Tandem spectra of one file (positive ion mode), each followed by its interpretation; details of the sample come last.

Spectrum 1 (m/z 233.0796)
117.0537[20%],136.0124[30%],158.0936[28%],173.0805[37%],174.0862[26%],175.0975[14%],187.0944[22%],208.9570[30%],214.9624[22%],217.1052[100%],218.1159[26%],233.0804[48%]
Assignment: Ion formula probably C11H14NaO4+. This scan alone may not settle the call. Some main peaks are unassigned, so the spectrum may be mixed. RT 3.0 min.

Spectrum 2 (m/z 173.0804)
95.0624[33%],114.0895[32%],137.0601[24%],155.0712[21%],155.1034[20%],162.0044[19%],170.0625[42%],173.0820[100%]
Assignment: Ion formula probably C8H13O4+. This scan alone may not settle the call. RT 2.8 min.

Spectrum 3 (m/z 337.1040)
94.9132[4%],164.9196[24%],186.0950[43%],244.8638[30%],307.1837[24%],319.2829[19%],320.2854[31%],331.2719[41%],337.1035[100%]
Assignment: Ion formula probably C18H18NaO5+. This ion alone may not settle the call. Some main peaks are unassigned, so the spectrum may be mixed. RT 2.8 min.

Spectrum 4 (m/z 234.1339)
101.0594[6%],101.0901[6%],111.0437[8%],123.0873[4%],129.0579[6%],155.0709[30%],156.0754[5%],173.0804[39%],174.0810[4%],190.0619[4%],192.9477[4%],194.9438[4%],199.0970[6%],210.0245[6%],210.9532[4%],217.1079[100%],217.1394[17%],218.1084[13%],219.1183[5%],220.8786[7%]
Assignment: [M+NH4]+ of C10H16O5; best candidate, uncertain: Lactone G (AA-DEG), O=C1CCCCC(=O)OCCOCCO1. This scan alone may not settle the call. RT 2.8 min.
Chance of each structure for C10H16O5 [M+NH4]+: Lactone G (AA-DEG), O=C1CCCCC(=O)OCCOCCO1 60% | 6-(2-ethenoxyethoxy)-6-oxohexanoic acid, C=COCCOC(=O)CCCCC(=O)O 3% | not listed 37%
Annotated peaks: 101.0594 = C5H9O2+ | 111.0437 = C6H7O2+ | 155.0709 = C8H11O3+ | 173.0804 = C8H13O4+ | 199.0970 = C10H15O4+ | 217.1079 = C10H17O5+

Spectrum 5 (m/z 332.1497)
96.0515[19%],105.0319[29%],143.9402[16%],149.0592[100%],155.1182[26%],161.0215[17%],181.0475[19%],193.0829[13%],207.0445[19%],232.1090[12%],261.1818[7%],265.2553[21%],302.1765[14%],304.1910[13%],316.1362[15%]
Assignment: Ion formula probably C18H22NO5+. Some main peaks are unassigned, so the spectrum may be mixed. RT 2.9 min.

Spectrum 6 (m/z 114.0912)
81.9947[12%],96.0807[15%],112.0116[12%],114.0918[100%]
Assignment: Likely formula C6H11NO ([M+H]+, ion C6H12NO+). RT 3.1 min.

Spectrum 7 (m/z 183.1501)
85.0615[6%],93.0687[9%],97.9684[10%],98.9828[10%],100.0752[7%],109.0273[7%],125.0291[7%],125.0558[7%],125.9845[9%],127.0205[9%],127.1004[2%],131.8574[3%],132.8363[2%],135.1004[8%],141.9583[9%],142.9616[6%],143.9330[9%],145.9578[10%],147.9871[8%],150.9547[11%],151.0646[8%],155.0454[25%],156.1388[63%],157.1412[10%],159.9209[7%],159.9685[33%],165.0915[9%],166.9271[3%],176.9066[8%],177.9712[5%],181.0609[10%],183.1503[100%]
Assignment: Ion formula C10H19N2O+; adduct and structure open. This scan alone may not settle the call. RT 3.2 min.

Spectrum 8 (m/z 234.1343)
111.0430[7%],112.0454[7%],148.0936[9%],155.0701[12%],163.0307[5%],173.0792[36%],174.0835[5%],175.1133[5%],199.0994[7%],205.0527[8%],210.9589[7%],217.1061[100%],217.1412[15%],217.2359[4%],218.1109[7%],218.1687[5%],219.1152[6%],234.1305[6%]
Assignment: [M+NH4]+ of C10H16O5; best candidate, uncertain: Lactone G (AA-DEG), O=C1CCCCC(=O)OCCOCCO1. This scan alone may not settle the call. RT 2.9 min.
Chance of each structure for C10H16O5 [M+NH4]+: Lactone G (AA-DEG), O=C1CCCCC(=O)OCCOCCO1 60% | 6-(2-ethenoxyethoxy)-6-oxohexanoic acid, C=COCCOC(=O)CCCCC(=O)O 3% | not listed 37%
Annotated peaks: 111.0430 = C6H7O2+ | 155.0701 = C8H11O3+ | 217.1061 = C10H17O5+

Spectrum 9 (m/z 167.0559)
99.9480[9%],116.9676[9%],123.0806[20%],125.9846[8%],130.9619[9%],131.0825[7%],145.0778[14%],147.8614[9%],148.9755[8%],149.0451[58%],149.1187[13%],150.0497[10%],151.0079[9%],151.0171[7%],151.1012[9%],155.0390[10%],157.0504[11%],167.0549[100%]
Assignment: Ion formula probably C5H11O6+. This scan alone may not settle the call. RT 3.0 min.

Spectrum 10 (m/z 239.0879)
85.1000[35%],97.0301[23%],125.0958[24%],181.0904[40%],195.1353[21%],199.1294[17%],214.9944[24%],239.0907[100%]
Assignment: Ion formula probably C10H16NaO5+. This ion alone may not settle the call. RT 3.0 min.

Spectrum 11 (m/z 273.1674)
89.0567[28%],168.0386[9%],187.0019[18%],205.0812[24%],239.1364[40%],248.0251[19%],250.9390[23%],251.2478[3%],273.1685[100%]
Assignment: Ion formula C12H26NaO5+; adduct and structure open. This ion alone may not settle the call. RT 2.9 min.

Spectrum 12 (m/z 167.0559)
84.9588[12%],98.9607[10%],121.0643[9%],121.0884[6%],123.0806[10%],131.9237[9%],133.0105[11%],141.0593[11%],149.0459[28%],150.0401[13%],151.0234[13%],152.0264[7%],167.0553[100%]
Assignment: Ion formula probably C5H11O6+. This scan alone may not settle the call. RT 2.9 min.

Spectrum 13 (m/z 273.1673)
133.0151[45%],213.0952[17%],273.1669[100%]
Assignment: Ion formula C12H26NaO5+; adduct and structure open. This ion alone may not settle the call. RT 3.0 min.

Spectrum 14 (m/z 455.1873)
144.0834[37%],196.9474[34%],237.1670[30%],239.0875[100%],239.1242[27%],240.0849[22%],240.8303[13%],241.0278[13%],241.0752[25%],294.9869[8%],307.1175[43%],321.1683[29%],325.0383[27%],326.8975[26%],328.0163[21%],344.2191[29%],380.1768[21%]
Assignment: Ion formula probably C20H32NaO10+. This ion alone may not settle the call. RT 2.8 min.

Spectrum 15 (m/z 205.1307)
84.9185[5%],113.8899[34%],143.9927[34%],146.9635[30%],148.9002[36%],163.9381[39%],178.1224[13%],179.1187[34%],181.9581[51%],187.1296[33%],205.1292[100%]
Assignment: Ion formula C10H18N2NaO+; adduct and structure open. This ion alone may not settle the call. Some main peaks are unassigned, so the spectrum may be mixed. RT 3.2 min.

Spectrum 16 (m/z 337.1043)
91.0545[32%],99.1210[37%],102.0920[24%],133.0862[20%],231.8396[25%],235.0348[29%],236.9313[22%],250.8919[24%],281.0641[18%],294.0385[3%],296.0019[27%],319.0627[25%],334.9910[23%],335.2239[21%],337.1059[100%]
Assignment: Ion formula probably C18H18NaO5+. This ion alone may not settle the call. Some main peaks are unassigned, so the spectrum may be mixed. RT 2.8 min.

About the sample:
Organism listed for the study: Homo sapiens
Mass spectrometer: maXis
Preparation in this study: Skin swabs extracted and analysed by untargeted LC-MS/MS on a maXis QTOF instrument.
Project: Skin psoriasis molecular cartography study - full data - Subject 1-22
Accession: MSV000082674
